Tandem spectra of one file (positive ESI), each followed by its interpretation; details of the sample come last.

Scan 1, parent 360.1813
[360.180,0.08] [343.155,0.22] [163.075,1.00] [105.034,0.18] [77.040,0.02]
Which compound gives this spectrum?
[M+NH4]+ of C20H22O5; a weak lead is Di(propylene glycol) dibenzoate, CC(COCC(C)OC(=O)c1ccccc1)OC(=O)c1ccccc1 or something close to it. (p = 0.58). RT 0.9 min.
Structure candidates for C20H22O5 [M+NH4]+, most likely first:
  Di(propylene glycol) dibenzoate, CC(COCC(C)OC(=O)c1ccccc1)OC(=O)c1ccccc1: 0.35
  3-(3-benzoyloxypropoxy)propyl benzoate, O=C(OCCCOCCCOC(=O)c1ccccc1)c1ccccc1: 0.08
  2-(2-benzoyloxypropoxy)propyl benzoate, CC(COC(=O)c1ccccc1)OCC(C)OC(=O)c1ccccc1: 0.04
  2-(1-benzoyloxypropan-2-yloxy)propyl benzoate, CC(COC(=O)c1ccccc1)OC(C)COC(=O)c1ccccc1: 0.03
  not listed: 0.50
Peaks:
  m/z 105.034 C7H5O+
  m/z 163.075 C10H11O2+
  m/z 343.155 C20H23O5+ (loss of NH3)
  m/z 360.180 precursor

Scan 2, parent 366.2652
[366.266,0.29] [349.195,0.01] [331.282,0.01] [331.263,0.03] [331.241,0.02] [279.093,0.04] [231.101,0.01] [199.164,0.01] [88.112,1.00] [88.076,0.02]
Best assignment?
Tentative composition C21H36NO4+. (p = 0.85). RT 0.9 min.
Structure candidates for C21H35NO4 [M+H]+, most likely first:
  CCCCCCCCCCCCNC(Cc1ccc(O)c(O)c1)C(=O)O: 0.05
  not listed: 0.95
Peaks:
  m/z 88.112 C5H14N+
  m/z 366.266 precursor

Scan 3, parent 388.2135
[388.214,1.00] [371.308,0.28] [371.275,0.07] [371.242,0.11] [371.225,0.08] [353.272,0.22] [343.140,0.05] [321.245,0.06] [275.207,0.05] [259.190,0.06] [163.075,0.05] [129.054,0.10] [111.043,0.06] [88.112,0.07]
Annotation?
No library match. No formula scored well. Small ions: 88.112 C5H14N+. RT 0.9 min.

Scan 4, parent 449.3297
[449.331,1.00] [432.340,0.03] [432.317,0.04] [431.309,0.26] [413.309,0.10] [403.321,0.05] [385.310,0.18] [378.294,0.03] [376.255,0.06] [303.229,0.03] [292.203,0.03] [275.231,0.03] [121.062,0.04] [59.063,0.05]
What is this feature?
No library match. No formula scored well. Losses from the precursor: 2 H2O to 413.309. RT 0.9 min.

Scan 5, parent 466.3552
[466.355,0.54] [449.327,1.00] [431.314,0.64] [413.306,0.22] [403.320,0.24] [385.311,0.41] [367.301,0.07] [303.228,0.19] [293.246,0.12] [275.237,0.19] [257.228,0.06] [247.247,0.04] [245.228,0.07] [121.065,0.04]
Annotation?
Likely formula C27H44O5 ([M+NH4]+, ion C27H48NO5+). (p = 0.86). RT 0.9 min.
Peaks:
  m/z 121.065 C8H9O+
  m/z 245.228 C18H29+
  m/z 257.228 C19H29+
  m/z 275.237 C19H31O+
  m/z 293.246 C19H33O2+
  m/z 367.301 C26H39O+ (loss of CH9NO4)
  m/z 385.311 C26H41O2+ (loss of CH7NO3)
  m/z 403.320 C26H43O3+ (loss of CH5NO2)
  m/z 413.306 C27H41O3+ (loss of 2 H2O + NH3)
  m/z 431.314 C27H43O4+ (loss of H2O + NH3)
  m/z 449.327 C27H45O5+ (loss of NH3)
  m/z 466.355 precursor

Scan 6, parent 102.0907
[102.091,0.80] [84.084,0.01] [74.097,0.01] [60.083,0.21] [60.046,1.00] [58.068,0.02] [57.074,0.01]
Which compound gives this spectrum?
Tentative composition C5H12NO+. RT 1.0 min.

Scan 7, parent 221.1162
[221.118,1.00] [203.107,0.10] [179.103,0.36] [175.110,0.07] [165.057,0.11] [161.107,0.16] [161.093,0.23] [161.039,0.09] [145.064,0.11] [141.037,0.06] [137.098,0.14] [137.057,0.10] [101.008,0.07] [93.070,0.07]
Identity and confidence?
Tentative composition C13H17O3+. This scan alone may not settle the call. RT 1.0 min.

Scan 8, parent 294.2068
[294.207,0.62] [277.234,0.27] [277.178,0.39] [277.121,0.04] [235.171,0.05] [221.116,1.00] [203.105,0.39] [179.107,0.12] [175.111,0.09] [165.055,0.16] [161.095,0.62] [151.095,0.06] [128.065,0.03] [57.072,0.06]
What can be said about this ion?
The ion is C17H28NO3+. This scan alone may not settle the call. (p = 0.94). RT 1.0 min.
Peaks:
  m/z 165.055 C9H9O3+
  m/z 175.111 C12H15O+
  m/z 179.107 C11H15O2+
  m/z 221.116 C13H17O3+ (loss of C4H11N)
  m/z 235.171 C15H23O2+ (loss of C2H5NO)
  m/z 277.178 C17H25O3+ (loss of NH3)
  m/z 294.207 precursor

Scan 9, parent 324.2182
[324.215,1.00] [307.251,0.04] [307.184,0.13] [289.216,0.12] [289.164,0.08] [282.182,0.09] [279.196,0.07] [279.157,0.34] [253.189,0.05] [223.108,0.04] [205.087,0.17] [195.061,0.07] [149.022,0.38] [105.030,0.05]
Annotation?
Tentative composition C18H30NO4+. This scan alone may not settle the call. RT 1.0 min.

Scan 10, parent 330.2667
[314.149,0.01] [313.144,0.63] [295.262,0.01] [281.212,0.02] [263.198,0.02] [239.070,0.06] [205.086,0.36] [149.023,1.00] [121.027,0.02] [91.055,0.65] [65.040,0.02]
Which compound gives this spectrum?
The ion is C18H36NO4+. RT 1.0 min.

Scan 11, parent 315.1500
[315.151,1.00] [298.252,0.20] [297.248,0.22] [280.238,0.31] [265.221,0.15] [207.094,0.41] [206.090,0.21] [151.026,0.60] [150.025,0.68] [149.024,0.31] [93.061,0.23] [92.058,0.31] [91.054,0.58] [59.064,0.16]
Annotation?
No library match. No formula scored well. Small ions: 91.054 C7H7+. Often a marker: 91.054 (benzyl or tropylium); isomers are possible. RT 1.0 min.

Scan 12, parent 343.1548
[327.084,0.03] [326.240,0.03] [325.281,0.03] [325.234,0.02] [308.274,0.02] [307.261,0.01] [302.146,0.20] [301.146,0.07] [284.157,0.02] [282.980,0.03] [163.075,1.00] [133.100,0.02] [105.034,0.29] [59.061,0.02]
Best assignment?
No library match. Tentative formulas, best first: C21H19N4O+ 0.19. RT 1.0 min.

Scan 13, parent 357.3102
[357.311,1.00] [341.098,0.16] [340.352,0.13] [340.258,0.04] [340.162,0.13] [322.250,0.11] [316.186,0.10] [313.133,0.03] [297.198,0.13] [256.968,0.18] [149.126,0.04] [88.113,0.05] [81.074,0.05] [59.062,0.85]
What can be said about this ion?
Tentative composition C20H41N2O3+. Another ion of the same compound would help confirm this. RT 1.0 min.

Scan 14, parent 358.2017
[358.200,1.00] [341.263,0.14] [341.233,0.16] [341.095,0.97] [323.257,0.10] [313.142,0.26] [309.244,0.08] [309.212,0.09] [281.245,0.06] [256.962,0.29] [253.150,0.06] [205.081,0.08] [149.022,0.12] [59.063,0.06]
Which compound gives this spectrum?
Tentative composition C21H28NO4+. The call may need more than this one scan. RT 1.0 min.

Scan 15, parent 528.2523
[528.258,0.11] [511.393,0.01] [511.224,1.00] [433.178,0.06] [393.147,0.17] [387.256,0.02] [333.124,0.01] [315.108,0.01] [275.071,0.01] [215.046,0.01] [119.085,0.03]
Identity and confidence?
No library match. Tentative formulas, best first: C28H38N3O5S+ 0.55; C31H34N3O5+ 0.10. If C28H38N3O5S+: main product ions: 511.224 C28H35N2O5S+, 433.178 C22H29N2O5S+, 393.147 C19H25N2O5S+. Losses from the precursor: NH3 to 511.224. RT 1.1 min.

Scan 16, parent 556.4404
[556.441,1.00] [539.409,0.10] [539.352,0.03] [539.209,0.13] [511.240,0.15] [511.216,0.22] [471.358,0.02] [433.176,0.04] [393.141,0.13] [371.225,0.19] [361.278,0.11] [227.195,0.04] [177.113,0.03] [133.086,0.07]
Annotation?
Likely formula C28H58O9 ([M+NH4]+, ion C28H62NO9+). RT 1.1 min.

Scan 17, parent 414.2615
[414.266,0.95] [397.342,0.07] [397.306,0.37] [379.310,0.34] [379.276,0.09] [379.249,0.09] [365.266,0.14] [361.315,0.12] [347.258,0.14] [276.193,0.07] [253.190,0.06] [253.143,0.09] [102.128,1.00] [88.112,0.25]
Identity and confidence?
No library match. No formula scored well. Small ions: 102.128 C6H16N+, 88.112 C5H14N+. RT 1.1 min.

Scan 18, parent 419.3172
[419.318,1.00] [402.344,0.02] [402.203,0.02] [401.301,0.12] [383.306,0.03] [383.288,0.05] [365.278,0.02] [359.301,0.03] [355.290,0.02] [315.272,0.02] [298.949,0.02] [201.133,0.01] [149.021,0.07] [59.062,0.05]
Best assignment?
Tentative composition C26H43O4+. RT 1.1 min.

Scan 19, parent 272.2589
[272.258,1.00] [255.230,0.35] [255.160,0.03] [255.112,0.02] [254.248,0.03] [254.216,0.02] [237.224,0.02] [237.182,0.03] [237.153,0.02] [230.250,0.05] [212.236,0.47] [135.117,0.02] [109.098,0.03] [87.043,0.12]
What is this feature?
Tentative composition C16H34NO2+. The call may need more than this one scan. (p = 0.52). RT 1.2 min.
Peaks:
  m/z 87.043 C4H7O2+
  m/z 135.117 C10H15+
  m/z 212.236 C14H30N+ (loss of C2H4O2)
  m/z 254.248 C16H32NO+ (loss of H2O)
  m/z 272.258 precursor

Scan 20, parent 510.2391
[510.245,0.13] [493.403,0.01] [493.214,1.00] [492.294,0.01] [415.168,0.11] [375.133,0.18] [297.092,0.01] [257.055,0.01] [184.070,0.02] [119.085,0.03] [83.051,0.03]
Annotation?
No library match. Tentative formulas, best first: C31H32N3O4+ 0.71; C26H37N3NaO4S+ 0.09. If C31H32N3O4+: peaks explained: 493.214 C31H29N2O4+, 415.168 C30H23O2+, 375.133 C22H19N2O4+. Losses from the precursor: NH3 to 493.214. RT 1.2 min.

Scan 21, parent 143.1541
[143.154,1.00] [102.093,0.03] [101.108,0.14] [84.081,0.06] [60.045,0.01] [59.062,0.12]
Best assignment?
Tentative composition C8H19N2+. The call may need more than this one scan. RT 1.2 min.

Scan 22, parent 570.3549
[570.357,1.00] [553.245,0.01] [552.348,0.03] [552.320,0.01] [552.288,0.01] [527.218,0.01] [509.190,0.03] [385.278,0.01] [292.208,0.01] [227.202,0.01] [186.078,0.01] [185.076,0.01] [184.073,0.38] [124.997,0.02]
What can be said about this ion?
Likely formula C30H52NO7P ([M+H]+, ion C30H53NO7P+). Class: Glycerophospholipids. (p = 0.82). RT 1.2 min.
Peaks:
  m/z 184.073 C5H15NO4P+
  m/z 552.348 C30H51NO6P+ (loss of H2O)
  m/z 570.357 precursor

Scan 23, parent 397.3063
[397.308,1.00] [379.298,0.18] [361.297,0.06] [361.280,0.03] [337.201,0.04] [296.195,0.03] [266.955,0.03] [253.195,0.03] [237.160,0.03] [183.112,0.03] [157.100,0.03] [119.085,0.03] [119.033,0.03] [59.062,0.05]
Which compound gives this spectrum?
Tentative composition C22H41N2O4+. RT 1.3 min.

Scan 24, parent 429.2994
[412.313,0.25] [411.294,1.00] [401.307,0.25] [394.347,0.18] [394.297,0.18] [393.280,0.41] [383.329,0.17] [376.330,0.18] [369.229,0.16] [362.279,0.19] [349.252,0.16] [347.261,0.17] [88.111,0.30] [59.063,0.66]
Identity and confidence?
Tentative composition C27H41O4+. RT 1.3 min.

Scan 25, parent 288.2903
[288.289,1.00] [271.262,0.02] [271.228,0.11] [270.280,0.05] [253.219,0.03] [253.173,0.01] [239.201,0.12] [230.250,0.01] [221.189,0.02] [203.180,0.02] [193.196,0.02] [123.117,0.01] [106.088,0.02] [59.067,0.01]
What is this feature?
Tentative composition C17H38NO2+. RT 1.3 min.

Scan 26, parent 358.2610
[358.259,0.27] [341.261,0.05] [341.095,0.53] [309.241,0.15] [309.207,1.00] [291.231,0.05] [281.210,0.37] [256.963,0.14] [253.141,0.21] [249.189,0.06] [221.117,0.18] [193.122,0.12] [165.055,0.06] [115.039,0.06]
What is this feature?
Tentative composition C19H36NO5+. (p = 0.54). RT 1.3 min.
Peaks:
  m/z 115.039 C5H7O3+
  m/z 165.055 C9H9O3+
  m/z 193.122 C12H17O2+
  m/z 281.210 C17H29O3+ (loss of C2H7NO2)
  m/z 309.207 C18H29O4+ (loss of CH7NO)
  m/z 358.259 precursor

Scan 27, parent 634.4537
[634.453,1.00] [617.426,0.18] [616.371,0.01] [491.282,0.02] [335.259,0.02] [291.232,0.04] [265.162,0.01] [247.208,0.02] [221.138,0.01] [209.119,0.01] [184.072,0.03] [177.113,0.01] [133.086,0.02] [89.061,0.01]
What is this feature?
[M+NH4]+ of C33H60O10; best candidate, uncertain: Nonoxynol-9, CCCCCCCCCc1ccc(OCCOCCOCCOCCOCCOCCOCCOCCOCCO)cc1. Class: Phenol ethers. (p = 0.64). RT 1.3 min.
Structure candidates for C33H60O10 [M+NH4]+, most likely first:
  Nonoxynol-9, CCCCCCCCCc1ccc(OCCOCCOCCOCCOCCOCCOCCOCCOCCO)cc1: 0.64
  CCC(C)CCC(CC)c1ccc(OCCOCCOCCOCCOCCOCCOCCOCCOCCO)cc1: 0.07
  CCC(C)CC(C)(CC)c1ccc(OCCOCCOCCOCCOCCOCCOCCOCCOCCO)cc1: 0.06
  CCCCCCC(C)(C)c1ccc(OCCOCCOCCOCCOCCOCCOCCOCCOCCO)cc1: 0.04
  not listed: 0.19
Peaks:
  m/z 133.086 C6H13O3+
  m/z 184.072 C9H12O4+•
  m/z 221.138 C10H21O5+
  m/z 291.232 C19H31O2+
  m/z 335.259 C21H35O3+
  m/z 491.282 C24H43O10+
  m/z 617.426 C33H61O10+ (loss of NH3)
  m/z 634.453 precursor

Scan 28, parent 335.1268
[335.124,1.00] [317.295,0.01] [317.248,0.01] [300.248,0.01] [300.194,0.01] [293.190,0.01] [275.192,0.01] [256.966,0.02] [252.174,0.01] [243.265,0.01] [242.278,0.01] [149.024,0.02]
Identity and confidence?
Tentative composition C19H20NaO4+. Another ion of the same compound would help confirm this. RT 1.3 min.

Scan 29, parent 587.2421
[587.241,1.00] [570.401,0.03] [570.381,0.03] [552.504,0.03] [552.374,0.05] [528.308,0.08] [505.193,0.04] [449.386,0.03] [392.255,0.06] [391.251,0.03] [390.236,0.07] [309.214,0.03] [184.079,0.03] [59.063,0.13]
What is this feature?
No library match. No formula scored well. RT 1.4 min.

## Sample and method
Organism or sample type: Mus musculus
Genotype: RAGE knockout
Material: macrophages
Method: QTOF positive mode
Project: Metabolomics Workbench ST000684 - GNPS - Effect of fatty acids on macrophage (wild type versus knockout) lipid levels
